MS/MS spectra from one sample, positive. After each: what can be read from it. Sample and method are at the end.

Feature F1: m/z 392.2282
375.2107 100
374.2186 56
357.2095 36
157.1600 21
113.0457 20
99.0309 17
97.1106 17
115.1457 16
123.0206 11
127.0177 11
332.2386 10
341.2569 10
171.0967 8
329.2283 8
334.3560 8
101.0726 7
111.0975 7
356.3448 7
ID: Losses from the precursor: H2O to 374.2186. Tentative composition C18H34NO8+. A better scan would help confirm this. Eluted at 237 s.

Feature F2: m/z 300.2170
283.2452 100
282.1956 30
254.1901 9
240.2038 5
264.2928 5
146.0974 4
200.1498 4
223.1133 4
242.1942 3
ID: Tentative composition C16H30NO4+. A better scan would help confirm this. Eluted at 201 s.

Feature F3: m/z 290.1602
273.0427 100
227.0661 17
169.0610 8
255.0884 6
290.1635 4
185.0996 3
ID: The ion is C13H24NO6+. A better scan would help confirm this. Much of the strong signal is not assigned to this ion. Eluted at 241 s.

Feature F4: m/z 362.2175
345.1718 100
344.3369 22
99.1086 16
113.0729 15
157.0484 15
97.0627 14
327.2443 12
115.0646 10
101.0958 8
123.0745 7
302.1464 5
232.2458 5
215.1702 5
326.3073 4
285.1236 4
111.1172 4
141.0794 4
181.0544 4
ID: The ion is C17H32NO7+. A better scan would help confirm this. Much of the strong signal is not assigned to this ion. Eluted at 233 s.

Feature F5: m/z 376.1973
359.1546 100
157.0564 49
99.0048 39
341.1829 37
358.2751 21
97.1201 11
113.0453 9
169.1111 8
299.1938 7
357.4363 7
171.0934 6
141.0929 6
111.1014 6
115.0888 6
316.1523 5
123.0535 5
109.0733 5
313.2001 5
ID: The ion is C17H30NO8+. A better scan would help confirm this. Eluted at 220 s.

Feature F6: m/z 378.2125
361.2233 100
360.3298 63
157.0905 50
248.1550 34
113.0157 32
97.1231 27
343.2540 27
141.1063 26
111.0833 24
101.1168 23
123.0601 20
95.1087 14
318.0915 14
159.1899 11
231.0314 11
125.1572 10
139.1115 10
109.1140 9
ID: Tentative composition C17H32NO8+. A better scan would help confirm this. Much of the strong signal is not assigned to this ion. Eluted at 244 s.

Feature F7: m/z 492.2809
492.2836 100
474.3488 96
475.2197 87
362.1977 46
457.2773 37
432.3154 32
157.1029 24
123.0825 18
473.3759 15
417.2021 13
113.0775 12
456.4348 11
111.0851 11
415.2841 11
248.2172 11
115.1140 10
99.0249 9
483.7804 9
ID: Tentative composition C23H42NO10+. A better scan would help confirm this. Eluted at 227 s.

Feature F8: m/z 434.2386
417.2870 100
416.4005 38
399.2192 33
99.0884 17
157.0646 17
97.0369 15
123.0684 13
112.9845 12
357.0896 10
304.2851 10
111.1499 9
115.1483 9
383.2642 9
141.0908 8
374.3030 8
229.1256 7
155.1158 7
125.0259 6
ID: Tentative composition C20H36NO9+. A better scan would help confirm this. Eluted at 250 s.

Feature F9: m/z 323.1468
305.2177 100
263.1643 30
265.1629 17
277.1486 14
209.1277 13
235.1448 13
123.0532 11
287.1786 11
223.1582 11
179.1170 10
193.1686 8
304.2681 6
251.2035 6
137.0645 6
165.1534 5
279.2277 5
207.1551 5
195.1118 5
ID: The ion is C15H24NaO6+. Another ion of the same compound would help confirm this. Eluted at 228 s.

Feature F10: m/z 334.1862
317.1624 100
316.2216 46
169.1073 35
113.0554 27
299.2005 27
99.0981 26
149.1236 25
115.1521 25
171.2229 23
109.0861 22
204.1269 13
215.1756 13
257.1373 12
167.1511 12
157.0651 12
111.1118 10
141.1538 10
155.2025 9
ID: The ion is C15H28NO7+. A better scan would help confirm this. Much of the strong signal is not assigned to this ion. Eluted at 232 s.

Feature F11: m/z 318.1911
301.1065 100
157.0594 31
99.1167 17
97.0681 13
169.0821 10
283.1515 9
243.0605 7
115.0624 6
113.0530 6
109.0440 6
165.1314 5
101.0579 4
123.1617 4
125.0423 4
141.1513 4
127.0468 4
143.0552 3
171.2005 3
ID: The ion is C15H28NO6+. A better scan would help confirm this. Much of the strong signal is not assigned to this ion. Eluted at 207 s.

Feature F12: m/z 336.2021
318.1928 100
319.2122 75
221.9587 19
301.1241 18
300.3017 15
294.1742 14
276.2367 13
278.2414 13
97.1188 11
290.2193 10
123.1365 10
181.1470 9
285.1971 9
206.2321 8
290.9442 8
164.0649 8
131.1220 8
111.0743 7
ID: Losses from the precursor: H2O to 318.1928. Tentative composition C15H30NO7+. A better scan would help confirm this. Eluted at 219 s.

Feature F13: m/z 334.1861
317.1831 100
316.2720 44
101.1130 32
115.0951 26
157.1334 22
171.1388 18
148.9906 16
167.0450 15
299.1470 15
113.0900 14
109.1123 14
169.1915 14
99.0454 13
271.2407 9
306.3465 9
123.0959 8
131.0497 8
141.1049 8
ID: The ion is C15H28NO7+. A better scan would help confirm this. Eluted at 206 s.

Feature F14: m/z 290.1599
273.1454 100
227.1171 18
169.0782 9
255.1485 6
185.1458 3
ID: The ion is C13H24NO6+. A better scan would help confirm this. Much of the strong signal is not assigned to this ion. Eluted at 213 s.

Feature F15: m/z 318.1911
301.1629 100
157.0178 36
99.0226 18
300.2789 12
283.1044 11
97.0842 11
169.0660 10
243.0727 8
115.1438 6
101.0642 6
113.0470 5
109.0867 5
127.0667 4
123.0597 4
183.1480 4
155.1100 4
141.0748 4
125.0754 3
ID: The ion is C15H28NO6+. A better scan would help confirm this. Eluted at 246 s.

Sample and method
MS platform: LTQ Velos ETD
Run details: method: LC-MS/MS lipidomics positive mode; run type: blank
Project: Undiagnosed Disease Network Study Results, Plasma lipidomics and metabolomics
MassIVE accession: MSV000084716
